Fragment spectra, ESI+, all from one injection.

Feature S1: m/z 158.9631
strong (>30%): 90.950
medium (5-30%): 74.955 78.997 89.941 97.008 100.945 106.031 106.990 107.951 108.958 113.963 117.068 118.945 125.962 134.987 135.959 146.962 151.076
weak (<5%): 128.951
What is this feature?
Reads as inorganic or metal-containing ion. Confidence 0.80. tR 10.5 min.

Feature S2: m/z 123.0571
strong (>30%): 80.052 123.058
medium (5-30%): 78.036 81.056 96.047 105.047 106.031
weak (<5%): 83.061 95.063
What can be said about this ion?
Neutral losses: H2O to 105.047, HCN to 96.047, HNCO to 80.052, CH3NO to 78.036. Small ions: 83.061 C4H7N2+. tR 9.9 min.

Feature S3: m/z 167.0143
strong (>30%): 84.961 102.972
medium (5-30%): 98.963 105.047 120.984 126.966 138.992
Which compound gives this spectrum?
Reads as inorganic or metal-containing ion. Confidence 0.80. tR 10.3 min.

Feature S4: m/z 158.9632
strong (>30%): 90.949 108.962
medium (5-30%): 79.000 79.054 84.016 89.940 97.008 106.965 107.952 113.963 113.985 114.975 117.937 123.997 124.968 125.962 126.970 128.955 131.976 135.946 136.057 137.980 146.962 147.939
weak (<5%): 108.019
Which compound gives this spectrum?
Reads as inorganic or metal-containing ion. Confidence 0.65. tR 9.8 min.

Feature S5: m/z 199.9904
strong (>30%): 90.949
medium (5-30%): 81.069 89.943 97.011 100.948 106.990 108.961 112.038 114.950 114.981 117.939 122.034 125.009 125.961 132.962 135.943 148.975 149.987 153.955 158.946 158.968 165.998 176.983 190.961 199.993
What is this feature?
Reads as inorganic or metal-containing ion. Confidence 0.65. tR 10.2 min.

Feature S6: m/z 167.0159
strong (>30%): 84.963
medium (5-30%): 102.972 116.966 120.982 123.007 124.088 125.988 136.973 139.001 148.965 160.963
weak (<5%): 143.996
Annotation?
Reads as inorganic or metal-containing ion. Confidence 0.80. tR 9.7 min.

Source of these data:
Species: Mus musculus
Acquired on: maXis
Sample metadata: health: chronic Trypanosoma cruzi infection (Chagas disease); material: heart tissue
Dataset: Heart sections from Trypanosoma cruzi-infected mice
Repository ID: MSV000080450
